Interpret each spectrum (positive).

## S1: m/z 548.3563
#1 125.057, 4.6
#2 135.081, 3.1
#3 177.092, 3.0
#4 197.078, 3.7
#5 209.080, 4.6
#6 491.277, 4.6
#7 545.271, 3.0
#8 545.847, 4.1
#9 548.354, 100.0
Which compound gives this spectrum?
Tentative composition C24H55NO10P+. A better scan would help confirm this. RT = 411 s

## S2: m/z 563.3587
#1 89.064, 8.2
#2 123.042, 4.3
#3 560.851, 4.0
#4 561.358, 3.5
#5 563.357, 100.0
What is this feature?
Tentative composition C32H51O8+. A better scan would help confirm this. RT = 393 s

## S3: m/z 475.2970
#1 147.118, 4.1
#2 175.021, 3.5
#3 179.025, 3.3
#4 251.046, 100.0 = C12H12O4P+
#5 252.050, 19.3
#6 307.109, 73.0 = C16H20O4P+ loss of C12H24
#7 308.111, 15.4
#8 325.122, 3.9
#9 363.171, 53.6 = C20H28O4P+ loss of C8H16
#10 364.175, 17.6
#11 365.174, 3.3
#12 419.235, 10.4 = C24H36O4P+ loss of C4H8
Annotation?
Likely formula C28H43O4P ([M+H]+, ion C28H44O4P+). Likely class: Organic phosphoric acids and derivatives. RT = 485 s.
Possible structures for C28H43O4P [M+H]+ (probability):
- bis(2,4-ditert-butylphenyl) hydrogen phosphate, CC(C)(C)c1ccc(OP(=O)(O)Oc2ccc(C(C)(C)C)cc2C(C)(C)C)c(C(C)(C)C)c1 30%
- bis(2,6-ditert-butylphenyl) hydrogen phosphate, CC(C)(C)c1cccc(C(C)(C)C)c1OP(=O)(O)Oc1c(C(C)(C)C)cccc1C(C)(C)C 7%
- CC(C)(C)CC(C)(C)c1ccc(OP(=O)(O)Oc2ccc(C(C)(C)CC(C)(C)C)cc2)cc1 4%
- bis(3,5-ditert-butylphenyl) hydrogen phosphate, CC(C)(C)c1cc(OP(=O)(O)Oc2cc(C(C)(C)C)cc(C(C)(C)C)c2)cc(C(C)(C)C)c1 3%
- other 56%

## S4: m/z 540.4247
#1 102.092, 18.1 = C5H12NO+
#2 109.100, 5.2 = C8H13+
#3 121.059, 3.8
#4 123.044, 8.5 = C7H7O2+
#5 123.079, 4.1
#6 123.117, 17.8 = C9H15+
#7 137.058, 3.3
#8 197.077, 4.1
#9 241.139, 4.1
#10 249.107, 3.3
#11 283.264, 30.9 = C18H35O2+
#12 284.262, 7.5
#13 285.275, 3.5
#14 300.277, 3.3
#15 340.321, 100.0 = C21H42NO2+
#16 341.324, 27.4
#17 366.327, 5.2
#18 540.431, 28.1 = C31H58NO6+ (precursor)
Best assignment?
Likely formula C31H57NO6 ([M+H]+, ion C31H58NO6+). Likely class: Fatty Acyls. RT = 444 s.
Possible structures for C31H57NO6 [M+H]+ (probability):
- CCCCCCCCCCCCCCCC(=O)OCCN1C(C)(C)CC(OC(=O)CCC(=O)O)CC1(C)C (in silico) 23%
- other 77%

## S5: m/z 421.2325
#1 146.982, 43.8 = C2H5NaO4P+
#2 179.070, 5.6 = C10H11O3+
#3 203.043, 4.5
#4 204.048, 5.0
#5 221.056, 35.5 = C6H15NaO5P+
#6 321.145, 57.7 = C12H27NaO6P+ loss of C6H12O
#7 322.148, 9.9
#8 333.173, 5.8
#9 341.270, 9.4
#10 351.186, 8.8
#11 352.184, 4.5
#12 369.194, 10.3
#13 419.184, 34.8
#14 421.233, 100.0 = C18H39NaO7P+ (precursor)
Which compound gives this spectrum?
[M+Na]+ of C18H39O7P: Tri(butoxyethyl)phosphate, CCCCOCCOP(=O)(OCCOCCCC)OCCOCCCC, or an isomer much like it. Likely class: Organic phosphoric acids and derivatives. A better scan would help confirm this. RT = 404 s.
Possible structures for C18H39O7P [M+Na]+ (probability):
- Tri(butoxyethyl)phosphate, CCCCOCCOP(=O)(OCCOCCCC)OCCOCCCC 43%
- other 57%

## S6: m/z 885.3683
#1 91.055, 10.7 = C7H7+
#2 119.086, 65.0 = C9H11+
#3 377.055, 6.7 = C14H19O8P2+
#4 455.099, 5.2
#5 495.137, 7.5
#6 571.161, 4.6 = C36H29O3P2+
#7 649.210, 27.6
#8 650.215, 6.2
#9 689.245, 24.0
#10 690.249, 15.4
#11 729.276, 5.5 = C41H47O8P2+ loss of C12H12
#12 767.291, 52.0
#13 768.297, 25.5
#14 769.297, 6.2
#15 807.323, 33.0 = C47H53O8P2+ loss of C6H6
#16 808.325, 17.6 = C47H54O8P2+•
#17 809.334, 5.3 = C47H55O8P2+ loss of C6H4
#18 885.368, 100.0 = C53H59O8P2+ (precursor)
Best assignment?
Tentatively CC(C)(c1ccccc1)c1ccc(OP2(=O)OCC3(CO2)COP(=O)(Oc2ccc(C(C)(C)c4ccccc4)cc2C(C)(C)c2ccccc2)OC3)c(C(C)(C)c2ccccc2)c1 (C53H58O8P2, [M+H]+). RT = 541 s.
Possible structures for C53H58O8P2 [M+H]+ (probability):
- CC(C)(c1ccccc1)c1ccc(OP2(=O)OCC3(CO2)COP(=O)(Oc2ccc(C(C)(C)c4ccccc4)cc2C(C)(C)c2ccccc2)OC3)c(C(C)(C)c2ccccc2)c1 55%
- other 45%

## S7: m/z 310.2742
#1 82.068, 6.2
#2 109.090, 4.0
#3 123.083, 4.6
#4 238.252, 16.0 = C16H32N+ loss of C3H4O2
#5 250.253, 100.0 = C17H32N+ loss of C2H4O2
#6 251.129, 4.0
#7 251.256, 21.3
Annotation?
Likely the lipid Cer 19:1;O2 (C19H37NO3, [M+H-H2O]+). RT = 400 s

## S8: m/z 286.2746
#1 79.054, 5.7 = C6H7+
#2 81.071, 6.0 = C6H9+
#3 82.066, 6.6 = C5H8N+
#4 83.087, 6.7
#5 93.069, 10.4 = C7H9+ loss of C10H27NO2
#6 96.082, 7.1 = C6H10N+ loss of C11H26O2
#7 107.086, 4.3 = C8H11+ loss of C9H25NO2
#8 108.087, 4.3
#9 109.101, 8.8 = C8H13+ loss of C9H23NO2
#10 123.082, 7.3
#11 238.253, 46.6 = C16H32N+ loss of CH4O2
#12 239.252, 5.4
#13 248.233, 5.3
#14 250.254, 47.6 = C17H32N+ loss of 2 H2O
#15 251.257, 4.3
#16 268.264, 100.0 = C17H34NO+ loss of H2O
#17 269.267, 13.9
Identity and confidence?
Likely formula C17H35NO2 ([M+H]+, ion C17H36NO2+). Likely class: Organooxygen compounds. RT = 349 s

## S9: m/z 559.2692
#1 137.095, 15.0 = C9H13O+
#2 393.196, 10.8
#3 431.183, 22.5
#4 457.200, 41.5 = C29H29O5+ loss of C5H10O2
#5 458.205, 13.4
#6 471.217, 7.6 = C30H31O5+ loss of C4H8O2
#7 471.251, 8.3 = C31H35O4+ loss of C3H4O3
#8 473.202, 7.5
#9 485.270, 14.0 = C32H37O4+ loss of C2H2O3
#10 495.251, 17.7 = C33H35O4+ loss of CH2O2 + H2O
#11 499.248, 15.5 = C32H35O5+ loss of C2H4O2
#12 513.263, 100.0 = C33H37O5+ loss of CH2O2
#13 514.270, 36.9 = C33H38O5+•
#14 515.270, 10.4
#15 524.251, 8.1
#16 541.258, 61.6 = C34H37O6+ loss of H2O
#17 542.257, 25.7
#18 543.263, 8.4
Identity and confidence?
Tentative composition C34H39O7+. RT = 449 s.
Possible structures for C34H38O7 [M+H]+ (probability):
- CC1(C)CCCC2(C)C3=CC(=O)C(=O)C(=C4C(=O)C5C(C)(C)CCCC5(C)c5cc(O)c(O)cc54)C3=C(O)C(O)=C12 22%
- CC(=O)C1=C(O)C2(O)C(=O)C3=C(O)c4c(O)ccc(-c5ccc(C(C)C)cc5)c4CC3(C)CC2(C)C(C(C)C)C1=O 6%
- other 72%

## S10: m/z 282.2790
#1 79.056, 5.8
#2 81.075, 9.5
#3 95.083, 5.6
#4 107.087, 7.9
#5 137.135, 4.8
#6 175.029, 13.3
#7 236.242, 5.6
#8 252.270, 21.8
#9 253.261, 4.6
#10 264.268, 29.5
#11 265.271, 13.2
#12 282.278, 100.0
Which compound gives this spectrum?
Ion formula C18H36NO+; adduct and structure open. RT = 367 s

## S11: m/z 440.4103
#1 102.092, 18.2 = C5H12NO+
#2 121.063, 5.9
#3 123.042, 6.9
#4 176.074, 5.4
#5 179.066, 7.7
#6 196.070, 6.9
#7 225.074, 6.4
#8 237.108, 8.1
#9 251.129, 7.5
#10 283.262, 78.6 = C18H35O2+ loss of C9H19NO
#11 284.265, 11.2
#12 300.291, 13.4 = C18H38NO2+ loss of C9H16O
#13 311.146, 8.4
#14 340.320, 100.0 = C21H42NO2+ loss of C6H12O
#15 341.325, 24.7
#16 345.239, 8.0
#17 395.213, 5.2
#18 440.409, 45.0 = C27H54NO3+ (precursor)
Which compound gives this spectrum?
Likely formula C27H53NO3 ([M+H]+, ion C27H54NO3+). Likely class: Fatty Acyls. A better scan would help confirm this. RT = 438 s.
Possible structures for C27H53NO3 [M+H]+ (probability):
- CCCCCCCCCCCCCCCC(=O)OCCN1C(C)(C)CC(O)CC1(C)C (in silico) 19%
- other 81%

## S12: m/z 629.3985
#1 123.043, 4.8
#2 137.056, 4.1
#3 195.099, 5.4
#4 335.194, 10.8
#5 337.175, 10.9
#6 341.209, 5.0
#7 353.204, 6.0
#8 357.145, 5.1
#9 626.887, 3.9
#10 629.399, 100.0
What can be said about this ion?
Tentative composition C35H58NaO8+. A better scan would help confirm this. RT = 389 s

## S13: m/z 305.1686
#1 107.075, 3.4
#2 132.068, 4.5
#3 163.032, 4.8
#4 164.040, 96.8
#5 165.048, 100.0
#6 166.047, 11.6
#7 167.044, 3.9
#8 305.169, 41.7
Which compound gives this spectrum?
Ranked ion formulas (unconfirmed): C17H25N2OS+, score 0.41. RT = 352 s

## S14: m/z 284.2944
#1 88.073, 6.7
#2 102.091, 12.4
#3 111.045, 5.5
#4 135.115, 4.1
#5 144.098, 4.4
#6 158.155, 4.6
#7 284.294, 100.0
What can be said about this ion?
Likely formula C18H37NO ([M+H]+, ion C18H38NO+). RT = 507 s

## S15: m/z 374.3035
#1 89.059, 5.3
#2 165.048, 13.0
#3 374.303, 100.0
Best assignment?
Ion formula C22H41NNaO2+; adduct and structure open. This ion alone may not settle the call. RT = 458 s

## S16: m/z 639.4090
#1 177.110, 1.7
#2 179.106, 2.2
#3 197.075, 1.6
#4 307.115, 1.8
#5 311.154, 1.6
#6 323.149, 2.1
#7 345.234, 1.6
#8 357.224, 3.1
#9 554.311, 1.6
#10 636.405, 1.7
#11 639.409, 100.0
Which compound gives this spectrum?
Tentative composition C33H60NaO10+. A better scan would help confirm this. RT = 423 s

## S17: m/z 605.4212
#1 89.062, 5.6
#2 103.072, 3.3
#3 123.080, 3.2
#4 137.058, 3.2
#5 147.102, 5.1 = C7H15O3+
#6 153.053, 3.5
#7 163.076, 3.9 = C10H11O2+
#8 181.084, 3.7
#9 197.079, 6.1
#10 271.114, 3.6
#11 297.078, 4.8 = C8H18NaO10+
#12 315.177, 4.3 = C14H28NaO6+
#13 385.180, 3.2
#14 603.050, 3.0
#15 605.422, 100.0 = C30H62NaO10+ (precursor)
Which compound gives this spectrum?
Tentatively Polidocanol, CCCCCCCCCCCCOCCOCCOCCOCCOCCOCCOCCOCCOCCO or a related isomer (C30H62O10, [M+Na]+). A better scan would help confirm this. RT = 435 s.
Possible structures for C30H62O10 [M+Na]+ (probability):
- Polidocanol, CCCCCCCCCCCCOCCOCCOCCOCCOCCOCCOCCOCCOCCO 53%
- other 47%

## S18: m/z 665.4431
#1 195.097, 3.0
#2 251.124, 3.2 = C18H16F+
#3 323.147, 3.9
#4 437.197, 16.2 = C24H26FN4O3+
#5 438.199, 5.4
#6 489.298, 2.9
#7 665.447, 100.0 = C39H58FN4O4+ (precursor)
Identity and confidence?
Tentatively Paliperidone palmitate, CCCCCCCCCCCCCCCC(=O)OC1CCCn2c1nc(C)c(CCN1CCC(c3noc4cc(F)ccc34)CC1)c2=O or a related isomer (C39H57FN4O4, [M+H]+). A better scan would help confirm this. RT = 358 s.
Possible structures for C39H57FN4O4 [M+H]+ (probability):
- Paliperidone palmitate, CCCCCCCCCCCCCCCC(=O)OC1CCCn2c1nc(C)c(CCN1CCC(c3noc4cc(F)ccc34)CC1)c2=O 54%
- other 46%

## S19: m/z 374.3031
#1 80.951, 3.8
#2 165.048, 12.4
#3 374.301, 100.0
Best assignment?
Ion formula C22H41NNaO2+; adduct and structure open. This ion alone may not settle the call. RT = 459 s

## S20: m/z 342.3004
#1 252.268, 10.9 = C17H34N+ loss of C3H6O3
#2 264.269, 100.0 = C18H34N+ loss of C2H6O3
#3 265.272, 19.6
Which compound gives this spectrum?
Likely the lipid Cer 20:1;O2 (C20H39NO3, [M+H]+). RT = 421 s

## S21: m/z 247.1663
#1 78.042, 4.5
#2 81.072, 6.4
#3 107.060, 6.2 = C6H7N2+ loss of C6H12N4
#4 124.087, 100.0 = C6H10N3+ loss of C6H9N3
#5 125.091, 8.2
#6 148.088, 25.7 = C8H10N3+ loss of C4H9N3
#7 149.946, 5.5
#8 165.113, 10.6 = C8H13N4+ loss of C4H6N2
Which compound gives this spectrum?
Tentative composition C12H19N6+. RT = 512 s

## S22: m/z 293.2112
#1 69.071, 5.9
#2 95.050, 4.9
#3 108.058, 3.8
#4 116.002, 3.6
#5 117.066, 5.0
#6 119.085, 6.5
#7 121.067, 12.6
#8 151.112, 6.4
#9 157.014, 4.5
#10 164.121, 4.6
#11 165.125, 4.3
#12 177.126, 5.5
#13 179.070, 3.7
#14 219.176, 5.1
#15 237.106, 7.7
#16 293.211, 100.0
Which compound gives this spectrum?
Tentative composition C18H29O3+. A better scan would help confirm this. RT = 375 s

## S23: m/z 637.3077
#1 147.117, 5.1 = C11H15+
#2 189.164, 3.0
#3 239.046, 9.1 = C11H12O4P+
#4 260.995, 3.3
#5 295.110, 3.8
#6 337.023, 37.6 = C11H15O8P2+
#7 338.019, 4.3
#8 393.088, 38.4 = C15H23O8P2+
#9 394.091, 6.9
#10 469.118, 7.1 = C21H27O8P2+ loss of C12H24
#11 519.267, 3.1
#12 525.181, 45.5 = C25H35O8P2+ loss of C8H16
#13 526.185, 10.5
#14 527.198, 3.6
#15 581.244, 100.0 = C29H43O8P2+ loss of C4H8
#16 582.247, 33.4
#17 583.248, 11.8
#18 637.306, 32.7 = C33H51O8P2+ (precursor)
Which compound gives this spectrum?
Tentative composition C33H51O8P2+. RT = 490 s.
Possible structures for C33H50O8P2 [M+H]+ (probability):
- CC(C)(C)c1ccc(OP2(=O)OCC3(CO2)COP(=O)(Oc2ccc(C(C)(C)C)cc2C(C)(C)C)OC3)c(C(C)(C)C)c1 47%
- other 53%

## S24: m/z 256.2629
#1 74.060, 5.4 = C3H8NO+ loss of C13H26
#2 88.077, 11.1 = C4H10NO+ loss of C12H24
#3 102.090, 7.5
#4 121.102, 4.5 = C9H13+ loss of C7H21NO
#5 137.096, 5.5
#6 144.136, 5.3
#7 256.264, 100.0 = C16H34NO+ (precursor)
Annotation?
Tentatively Palmitamide, CCCCCCCCCCCCCCCC(N)=O or a related isomer (C16H33NO, [M+H]+). RT = 465 s.
Possible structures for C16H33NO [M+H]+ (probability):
- Palmitamide, CCCCCCCCCCCCCCCC(N)=O 48%
- N-(6-methylheptyl)octanamide, CCCCCCCC(=O)NCCCCCC(C)C 17%
- 6-methyl-N-octylheptanamide, CCCCCCCCNC(=O)CCCCC(C)C 14%
- N-octyloctanamide, CCCCCCCCNC(=O)CCCCCCC 6%
- other 15%

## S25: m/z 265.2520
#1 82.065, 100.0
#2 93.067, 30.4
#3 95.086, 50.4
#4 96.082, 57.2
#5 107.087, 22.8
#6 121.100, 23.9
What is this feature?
Tentative composition C18H33O+. Possibly formed in the source. RT = 420 s

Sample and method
Acquired on: maXis
Preparation in this study: Serum extracted with methanol; C18 reversed-phase UHPLC on Bruker maXis Q-TOF, positive mode LC-MS/MS.
Sample metadata: run type: pooled QC
Study: SD Zoo - Rhino serum - 2020
